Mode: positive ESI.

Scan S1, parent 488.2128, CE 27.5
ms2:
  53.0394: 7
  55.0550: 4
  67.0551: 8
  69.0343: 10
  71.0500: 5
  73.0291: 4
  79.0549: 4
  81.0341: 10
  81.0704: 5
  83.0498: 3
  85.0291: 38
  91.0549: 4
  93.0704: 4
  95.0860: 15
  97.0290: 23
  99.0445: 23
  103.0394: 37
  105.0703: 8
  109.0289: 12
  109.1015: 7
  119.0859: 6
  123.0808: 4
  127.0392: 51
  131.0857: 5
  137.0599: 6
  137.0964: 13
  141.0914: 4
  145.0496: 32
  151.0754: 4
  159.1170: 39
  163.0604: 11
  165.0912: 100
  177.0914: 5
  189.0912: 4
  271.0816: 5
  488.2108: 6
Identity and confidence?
Ion C22H34NO11+, likely [M+NH4]+ of C22H30O11; structure open. Confidence 0.80.
Assigned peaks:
  53.0394 C4H5+
  67.0551 C5H7+
  69.0343 C4H5O+
  71.0500 C4H7O+
  79.0549 C6H7+
  81.0341 C5H5O+
  81.0704 C6H9+
  85.0291 C4H5O2+
  93.0704 C7H9+
  95.0860 C7H11+
  97.0290 C5H5O2+
  99.0445 C5H7O2+
  103.0394 C4H7O3+
  105.0703 C8H9+
  109.0289 C6H5O2+
  109.1015 C8H13+
  119.0859 C9H11+
  123.0808 C8H11O+
  127.0392 C6H7O3+
  131.0857 C10H11+
  137.0599 C8H9O2+
  137.0964 C9H13O+
  145.0496 C6H9O4+
  151.0754 C9H11O2+
  159.1170 C12H15+
  163.0604 C6H11O5+
  165.0912 C10H13O2+
  177.0914 C11H13O2+
  271.0816 C12H15O7+
  488.2108 precursor

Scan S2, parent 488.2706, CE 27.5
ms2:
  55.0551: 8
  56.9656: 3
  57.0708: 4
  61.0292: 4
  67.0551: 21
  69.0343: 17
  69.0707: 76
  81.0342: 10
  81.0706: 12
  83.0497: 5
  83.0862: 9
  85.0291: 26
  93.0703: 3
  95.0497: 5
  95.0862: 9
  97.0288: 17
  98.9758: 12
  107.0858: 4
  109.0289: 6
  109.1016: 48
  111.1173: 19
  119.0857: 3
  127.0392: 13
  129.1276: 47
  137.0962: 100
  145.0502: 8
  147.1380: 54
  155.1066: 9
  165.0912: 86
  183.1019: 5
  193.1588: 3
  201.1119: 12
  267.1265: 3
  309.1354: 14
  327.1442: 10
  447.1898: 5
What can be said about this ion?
[M+NH4]+ of C20H38O12; probably CC(C)CCC(O)CCOC1OC(CO)C(O)C(O)C1OC1OC(CO)C(O)C(O)C1O or a near isomer. Likely class: Fatty Acyls. Confidence 0.75.
Assigned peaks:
  55.0551 C4H7+
  67.0551 C5H7+
  69.0343 C4H5O+
  69.0707 C5H9+
  81.0342 C5H5O+
  81.0706 C6H9+
  83.0497 C5H7O+
  83.0862 C6H11+
  85.0291 C4H5O2+
  95.0497 C6H7O+
  95.0862 C7H11+
  97.0288 C5H5O2+
  107.0858 C8H11+
  109.0289 C6H5O2+
  109.1016 C8H13+
  111.1173 C8H15+
  127.0392 C6H7O3+
  129.1276 C8H17O+
  137.0962 C9H13O+
  145.0502 C6H9O4+
  147.1380 C8H19O2+
  155.1066 C9H15O2+
  165.0912 C10H13O2+
  183.1019 C10H15O3+
  201.1119 C10H17O4+
Possible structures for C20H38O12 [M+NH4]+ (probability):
  CC(C)CCC(O)CCOC1OC(CO)C(O)C(O)C1OC1OC(CO)C(O)C(O)C1O, p=0.75
  OCC1OC(OCCCCCCCCOC2OC(CO)C(O)C(O)C2O)C(O)C(O)C1O, p=0.07
  not listed, p=0.18

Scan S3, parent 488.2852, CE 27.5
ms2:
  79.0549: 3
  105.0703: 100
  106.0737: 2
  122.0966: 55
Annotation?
By mass alone: 122.0966 C8H12N+, 105.0703 C8H9+. Ranked ion formulas (unconfirmed): C24H42NO9+, score 0.85. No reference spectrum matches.

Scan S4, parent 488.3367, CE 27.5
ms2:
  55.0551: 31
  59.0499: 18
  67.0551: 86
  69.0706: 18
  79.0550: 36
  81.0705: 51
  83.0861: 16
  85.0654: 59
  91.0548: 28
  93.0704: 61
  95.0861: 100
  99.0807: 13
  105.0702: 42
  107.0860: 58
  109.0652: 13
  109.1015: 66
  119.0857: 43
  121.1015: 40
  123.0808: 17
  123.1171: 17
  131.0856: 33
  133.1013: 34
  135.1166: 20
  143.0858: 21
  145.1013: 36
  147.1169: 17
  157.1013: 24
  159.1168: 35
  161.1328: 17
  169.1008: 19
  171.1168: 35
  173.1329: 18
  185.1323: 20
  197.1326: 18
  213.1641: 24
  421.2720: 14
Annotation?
Ion C29H46NO5+, likely [M+NH4]+ of C29H42O5; structure open. Confidence 0.81.
Assigned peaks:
  55.0551 C4H7+
  59.0499 C3H7O+
  67.0551 C5H7+
  69.0706 C5H9+
  79.0550 C6H7+
  81.0705 C6H9+
  83.0861 C6H11+
  85.0654 C5H9O+
  91.0548 C7H7+
  93.0704 C7H9+
  95.0861 C7H11+
  99.0807 C6H11O+
  105.0702 C8H9+
  107.0860 C8H11+
  109.0652 C7H9O+
  109.1015 C8H13+
  119.0857 C9H11+
  121.1015 C9H13+
  123.0808 C8H11O+
  123.1171 C9H15+
  131.0856 C10H11+
  133.1013 C10H13+
  135.1166 C10H15+
  143.0858 C11H11+
  145.1013 C11H13+
  147.1169 C11H15+
  157.1013 C12H13+
  159.1168 C12H15+
  161.1328 C12H17+
  169.1008 C13H13+
  171.1168 C13H15+
  173.1329 C13H17+
  185.1323 C14H17+
  197.1326 C15H17+
  213.1641 C16H21+

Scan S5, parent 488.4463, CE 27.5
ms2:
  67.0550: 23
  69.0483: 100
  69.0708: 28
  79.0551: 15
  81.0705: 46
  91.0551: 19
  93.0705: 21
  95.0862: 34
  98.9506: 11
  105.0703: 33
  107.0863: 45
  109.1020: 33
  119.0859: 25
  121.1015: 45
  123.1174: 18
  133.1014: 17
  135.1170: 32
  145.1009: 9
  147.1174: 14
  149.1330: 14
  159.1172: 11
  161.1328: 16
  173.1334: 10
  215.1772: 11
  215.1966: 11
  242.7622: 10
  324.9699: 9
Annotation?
Ion C32H58NO2+, likely [M+NH4]+ of C32H54O2; structure open. Confidence 0.84.
Assigned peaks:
  67.0550 C5H7+
  69.0708 C5H9+
  79.0551 C6H7+
  81.0705 C6H9+
  91.0551 C7H7+
  93.0705 C7H9+
  95.0862 C7H11+
  105.0703 C8H9+
  107.0863 C8H11+
  109.1020 C8H13+
  119.0859 C9H11+
  121.1015 C9H13+
  123.1174 C9H15+
  133.1014 C10H13+
  135.1170 C10H15+
  145.1009 C11H13+
  147.1174 C11H15+
  149.1330 C11H17+
  159.1172 C12H15+
  161.1328 C12H17+
  173.1334 C13H17+

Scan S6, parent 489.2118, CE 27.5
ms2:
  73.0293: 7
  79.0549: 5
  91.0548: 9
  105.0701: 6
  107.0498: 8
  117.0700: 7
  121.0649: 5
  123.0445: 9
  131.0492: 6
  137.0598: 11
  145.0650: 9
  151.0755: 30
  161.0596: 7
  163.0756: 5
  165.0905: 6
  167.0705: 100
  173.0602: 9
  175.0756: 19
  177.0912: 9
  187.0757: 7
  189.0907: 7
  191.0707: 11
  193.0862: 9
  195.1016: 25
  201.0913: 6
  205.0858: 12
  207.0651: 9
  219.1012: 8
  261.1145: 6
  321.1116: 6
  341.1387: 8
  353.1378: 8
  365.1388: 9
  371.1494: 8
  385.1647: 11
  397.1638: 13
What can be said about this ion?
Ion formula probably C26H33O9+. Confidence 0.86.
Assigned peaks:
  73.0293 C3H5O2+
  79.0549 C6H7+
  91.0548 C7H7+
  105.0701 C8H9+
  107.0498 C7H7O+
  117.0700 C9H9+
  121.0649 C8H9O+
  123.0445 C7H7O2+
  131.0492 C9H7O+
  137.0598 C8H9O2+
  145.0650 C10H9O+
  151.0755 C9H11O2+
  161.0596 C10H9O2+
  163.0756 C10H11O2+
  165.0905 C10H13O2+
  167.0705 C9H11O3+
  173.0602 C11H9O2+
  175.0756 C11H11O2+
  177.0912 C11H13O2+
  187.0757 C12H11O2+
  189.0907 C12H13O2+
  191.0707 C11H11O3+
  193.0862 C11H13O3+
  195.1016 C11H15O3+
  201.0913 C13H13O2+
  205.0858 C12H13O3+
  207.0651 C11H11O4+
  219.1012 C13H15O3+
  341.1387 C20H21O5+ (C6H12O4 lost)
  371.1494 C21H23O6+ (C5H10O3 lost)
  385.1647 C22H25O6+ (C4H8O3 lost)

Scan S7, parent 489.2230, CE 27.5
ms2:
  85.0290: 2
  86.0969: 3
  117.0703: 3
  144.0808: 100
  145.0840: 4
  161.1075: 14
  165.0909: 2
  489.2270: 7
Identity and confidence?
By mass alone: 161.1075 C10H13N2+, 144.0808 C10H10N+. No formula scored well. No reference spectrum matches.

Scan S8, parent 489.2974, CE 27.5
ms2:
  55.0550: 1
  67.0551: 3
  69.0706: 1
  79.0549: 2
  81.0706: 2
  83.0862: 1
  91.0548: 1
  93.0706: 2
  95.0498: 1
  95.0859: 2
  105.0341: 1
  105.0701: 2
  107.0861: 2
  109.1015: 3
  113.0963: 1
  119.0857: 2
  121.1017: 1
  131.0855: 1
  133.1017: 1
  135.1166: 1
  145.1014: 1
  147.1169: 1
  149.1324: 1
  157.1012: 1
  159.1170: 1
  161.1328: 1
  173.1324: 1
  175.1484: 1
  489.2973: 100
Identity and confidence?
By mass alone: 173.1324 C13H17+, 161.1328 C12H17+, 159.1170 C12H15+, 157.1012 C12H13+, 149.1324 C11H17+, 147.1169 C11H15+, 145.1014 C11H13+, 135.1166 C10H15+, 133.1017 C10H13+, 131.0855 C10H11+, 121.1017 C9H13+, 119.0857 C9H11+, 113.0963 C7H13O+, 109.1015 C8H13+, 107.0861 C8H11+, 105.0701 C8H9+, 95.0859 C7H11+, 95.0498 C6H7O+, 91.0548 C7H7+. Often a marker: 91.0548 (benzyl or tropylium); isomers are possible. No formula scored well. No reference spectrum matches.

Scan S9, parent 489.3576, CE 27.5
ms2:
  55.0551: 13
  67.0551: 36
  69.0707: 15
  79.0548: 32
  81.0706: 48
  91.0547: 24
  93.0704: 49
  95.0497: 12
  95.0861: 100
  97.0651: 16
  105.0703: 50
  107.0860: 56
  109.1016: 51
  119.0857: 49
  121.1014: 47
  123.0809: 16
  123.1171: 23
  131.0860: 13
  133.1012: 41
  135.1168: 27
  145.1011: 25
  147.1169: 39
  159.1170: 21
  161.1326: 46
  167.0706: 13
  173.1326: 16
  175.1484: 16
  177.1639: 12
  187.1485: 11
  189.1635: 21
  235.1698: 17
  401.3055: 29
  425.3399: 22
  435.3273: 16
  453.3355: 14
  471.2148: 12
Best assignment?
Ion C30H49O5+, likely [M+H]+ of C30H48O5; structure open. Confidence 0.74.
Assigned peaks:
  55.0551 C4H7+
  67.0551 C5H7+
  69.0707 C5H9+
  79.0548 C6H7+
  81.0706 C6H9+
  91.0547 C7H7+
  93.0704 C7H9+
  95.0497 C6H7O+
  95.0861 C7H11+
  97.0651 C6H9O+
  105.0703 C8H9+
  107.0860 C8H11+
  109.1016 C8H13+
  119.0857 C9H11+
  121.1014 C9H13+
  123.0809 C8H11O+
  123.1171 C9H15+
  131.0860 C10H11+
  133.1012 C10H13+
  135.1168 C10H15+
  145.1011 C11H13+
  147.1169 C11H15+
  159.1170 C12H15+
  161.1326 C12H17+
  167.0706 C9H11O3+
  173.1326 C13H17+
  175.1484 C13H19+
  177.1639 C13H21+
  187.1485 C14H19+
  189.1635 C14H21+
  235.1698 C15H23O2+
  401.3055 C26H41O3+ (C4H8O2 lost)
  435.3273 C30H43O2+ (3 H2O lost)
Possible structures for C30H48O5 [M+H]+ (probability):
  Asiatic Acid, CC1CCC2(C(=O)O)CCC3(C)C(=CCC4C5(C)CC(O)C(O)C(C)(CO)C5CCC43C)C2C1C, p=0.08
  bayogenin, CC1(C)CCC2(C(=O)O)CCC3(C)C(=CCC4C5(C)CC(O)C(O)C(C)(CO)C5CCC43C)C2C1, p=0.05
  not listed, p=0.87

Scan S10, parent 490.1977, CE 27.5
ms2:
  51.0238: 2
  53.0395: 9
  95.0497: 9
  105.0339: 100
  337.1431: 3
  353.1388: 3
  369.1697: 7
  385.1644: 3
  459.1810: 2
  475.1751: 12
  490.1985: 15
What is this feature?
Ion formula probably C27H28N3O6+. Confidence 0.80.
Assigned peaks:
  53.0395 C4H5+
  95.0497 C6H7O+
  105.0339 C7H5O+
  369.1697 C22H25O5+ (C5H3N3O lost)
  475.1751 C26H25N3O6+•
  490.1985 precursor

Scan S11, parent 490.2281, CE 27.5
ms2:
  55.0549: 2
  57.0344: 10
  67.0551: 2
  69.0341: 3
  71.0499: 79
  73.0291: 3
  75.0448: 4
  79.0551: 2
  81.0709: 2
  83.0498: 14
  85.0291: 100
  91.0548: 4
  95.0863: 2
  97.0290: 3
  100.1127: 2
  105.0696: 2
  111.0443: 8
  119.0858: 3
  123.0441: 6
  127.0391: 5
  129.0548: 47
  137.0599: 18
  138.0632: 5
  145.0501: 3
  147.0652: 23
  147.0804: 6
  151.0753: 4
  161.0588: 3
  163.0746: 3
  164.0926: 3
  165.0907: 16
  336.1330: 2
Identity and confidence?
Tentatively Eugenol rutinoside, C=CCc1ccc(OC2OC(COC3OC(C)C(O)C(O)C3O)C(O)C(O)C2O)c(OC)c1 or a related isomer (C22H32O11, [M+NH4]+). Confidence 0.52.
Assigned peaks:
  57.0344 C3H5O+
  71.0499 C4H7O+
  75.0448 C3H7O2+
  83.0498 C5H7O+
  85.0291 C4H5O2+
  111.0443 C6H7O2+
  123.0441 C7H7O2+
  127.0391 C6H7O3+
  129.0548 C6H9O3+
  137.0599 C8H9O2+
  147.0652 C6H11O4+
  147.0804 C10H11O+
  165.0907 C10H13O2+
Possible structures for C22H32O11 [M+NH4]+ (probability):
  Eugenol rutinoside, C=CCc1ccc(OC2OC(COC3OC(C)C(O)C(O)C3O)C(O)C(O)C2O)c(OC)c1, p=0.35
  not listed, p=0.65

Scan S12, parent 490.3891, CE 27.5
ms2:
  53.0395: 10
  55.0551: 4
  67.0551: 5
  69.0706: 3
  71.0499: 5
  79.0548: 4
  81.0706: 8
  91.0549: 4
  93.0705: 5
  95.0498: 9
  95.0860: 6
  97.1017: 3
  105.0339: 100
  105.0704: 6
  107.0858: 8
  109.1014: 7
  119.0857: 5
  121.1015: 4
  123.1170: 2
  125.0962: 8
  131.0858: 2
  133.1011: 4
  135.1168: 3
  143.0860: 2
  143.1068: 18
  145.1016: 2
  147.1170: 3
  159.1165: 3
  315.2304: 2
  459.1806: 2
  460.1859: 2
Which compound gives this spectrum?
Ion C30H52NO4+, likely [M+NH4]+ of C30H48O4; structure open. Confidence 0.84.
Assigned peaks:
  53.0395 C4H5+
  55.0551 C4H7+
  67.0551 C5H7+
  71.0499 C4H7O+
  79.0548 C6H7+
  81.0706 C6H9+
  91.0549 C7H7+
  93.0705 C7H9+
  95.0498 C6H7O+
  95.0860 C7H11+
  105.0339 C7H5O+
  105.0704 C8H9+
  107.0858 C8H11+
  109.1014 C8H13+
  119.0857 C9H11+
  121.1015 C9H13+
  125.0962 C8H13O+
  143.1068 C8H15O2+

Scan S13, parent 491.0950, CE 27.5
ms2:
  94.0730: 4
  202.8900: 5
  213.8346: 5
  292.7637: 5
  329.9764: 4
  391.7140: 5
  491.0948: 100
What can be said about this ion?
Likely inorganic or metal-containing ion. Confidence 0.65.

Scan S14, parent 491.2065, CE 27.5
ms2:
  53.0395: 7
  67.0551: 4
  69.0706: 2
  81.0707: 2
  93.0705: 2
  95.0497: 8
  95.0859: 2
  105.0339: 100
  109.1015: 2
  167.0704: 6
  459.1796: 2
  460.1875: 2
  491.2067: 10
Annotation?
Ranked ion formulas (unconfirmed): C29H31O7+, score 0.84. Under C29H31O7+: fragment formulas: 167.0704 C9H11O3+, 105.0339 C7H5O+, 95.0497 C6H7O+, 67.0551 C5H7+, 53.0395 C4H5+. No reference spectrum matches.

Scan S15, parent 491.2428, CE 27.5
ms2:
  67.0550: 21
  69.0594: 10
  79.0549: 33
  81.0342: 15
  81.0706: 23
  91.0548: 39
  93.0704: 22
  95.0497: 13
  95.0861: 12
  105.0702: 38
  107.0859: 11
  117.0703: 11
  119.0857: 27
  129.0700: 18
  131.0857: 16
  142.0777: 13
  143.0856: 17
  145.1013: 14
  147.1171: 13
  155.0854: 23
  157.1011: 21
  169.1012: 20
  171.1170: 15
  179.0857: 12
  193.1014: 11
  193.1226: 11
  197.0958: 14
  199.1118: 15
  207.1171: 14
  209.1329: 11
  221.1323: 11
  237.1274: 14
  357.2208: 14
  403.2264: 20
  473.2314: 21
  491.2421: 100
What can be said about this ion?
Ion formula probably C30H35O6+. Confidence 0.90.
Assigned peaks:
  67.0550 C5H7+
  79.0549 C6H7+
  81.0342 C5H5O+
  81.0706 C6H9+
  91.0548 C7H7+
  93.0704 C7H9+
  95.0497 C6H7O+
  95.0861 C7H11+
  105.0702 C8H9+
  107.0859 C8H11+
  117.0703 C9H9+
  119.0857 C9H11+
  129.0700 C10H9+
  131.0857 C10H11+
  142.0777 C11H10+•
  143.0856 C11H11+
  145.1013 C11H13+
  147.1171 C11H15+
  155.0854 C12H11+
  157.1011 C12H13+
  169.1012 C13H13+
  171.1170 C13H15+
  179.0857 C14H11+
  193.1014 C15H13+
  193.1226 C12H17O2+
  197.0958 C14H13O+
  199.1118 C14H15O+
  207.1171 C16H15+
  209.1329 C16H17+
  221.1323 C17H17+
  237.1274 C17H17O+
  357.2208 C26H29O+ (C4H6O5 lost)
  403.2264 C27H31O3+ (C3H4O3 lost)
  491.2421 precursor

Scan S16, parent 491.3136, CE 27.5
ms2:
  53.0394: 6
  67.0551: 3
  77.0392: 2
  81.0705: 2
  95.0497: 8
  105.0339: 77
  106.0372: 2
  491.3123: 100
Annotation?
Ion formula probably C30H44NaO4+. Confidence 0.75.
Assigned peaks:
  53.0394 C4H5+
  67.0551 C5H7+
  95.0497 C6H7O+
  105.0339 C7H5O+
  491.3123 precursor

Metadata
Study organism: Schisandra chinensis
MS platform: Q Exactive
Title: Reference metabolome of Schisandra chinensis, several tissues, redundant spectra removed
